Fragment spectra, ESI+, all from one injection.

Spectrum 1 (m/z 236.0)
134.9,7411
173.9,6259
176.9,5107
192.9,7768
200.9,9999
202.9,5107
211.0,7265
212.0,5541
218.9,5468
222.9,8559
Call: Reads as inorganic or metal-containing ion. Eluted at 13.4 min.

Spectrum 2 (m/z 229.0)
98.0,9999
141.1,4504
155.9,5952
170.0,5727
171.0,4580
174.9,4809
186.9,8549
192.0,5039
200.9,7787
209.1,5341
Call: Reads as inorganic or metal-containing ion. Eluted at 13.9 min.

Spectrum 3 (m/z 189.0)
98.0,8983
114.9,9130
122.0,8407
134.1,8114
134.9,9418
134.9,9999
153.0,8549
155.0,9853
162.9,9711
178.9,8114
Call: Reads as inorganic or metal-containing ion. Eluted at 13.8 min.

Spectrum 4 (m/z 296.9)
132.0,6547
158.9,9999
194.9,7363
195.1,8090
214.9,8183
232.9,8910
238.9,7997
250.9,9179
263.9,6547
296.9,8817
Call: Reads as inorganic or metal-containing ion. Eluted at 13.6 min.

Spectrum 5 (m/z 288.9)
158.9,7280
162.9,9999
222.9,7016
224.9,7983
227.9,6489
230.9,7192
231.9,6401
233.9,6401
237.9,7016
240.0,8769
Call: Reads as inorganic or metal-containing ion. Eluted at 13.5 min.

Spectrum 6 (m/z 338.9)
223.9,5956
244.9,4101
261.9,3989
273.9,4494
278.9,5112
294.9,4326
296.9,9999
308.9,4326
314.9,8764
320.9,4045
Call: Reads as inorganic or metal-containing ion. Eluted at 13.5 min.

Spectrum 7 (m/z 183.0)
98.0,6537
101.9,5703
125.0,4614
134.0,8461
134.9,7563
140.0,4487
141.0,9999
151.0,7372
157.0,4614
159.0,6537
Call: Reads as inorganic or metal-containing ion. Eluted at 13.9 min.

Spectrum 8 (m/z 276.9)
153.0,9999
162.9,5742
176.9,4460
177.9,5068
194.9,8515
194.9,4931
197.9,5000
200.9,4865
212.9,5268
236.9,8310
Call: Reads as inorganic or metal-containing ion. Eluted at 13.5 min.

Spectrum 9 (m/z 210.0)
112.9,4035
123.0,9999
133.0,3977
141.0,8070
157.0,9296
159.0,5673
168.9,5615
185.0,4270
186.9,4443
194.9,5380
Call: Reads as inorganic or metal-containing ion. Eluted at 13.5 min.

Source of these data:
Organism or sample type: Homo sapiens
Mass spectrometer: maXis
Preparation in this study: Sputum extracted sequentially with ethyl acetate then methanol, dried and redissolved in methanol. Bruker maXis qTOF, water/acetonitrile gradient with 0.1% formic acid, 840 s run, positive ion data-dependent MS/MS.
Extract: ethyl acetate then methanol
Material: sputum
Method: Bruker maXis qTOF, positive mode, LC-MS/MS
Clinical group: cystic fibrosis
Project: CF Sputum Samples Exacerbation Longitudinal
Keywords: cystic fibrosis, sputum
MassIVE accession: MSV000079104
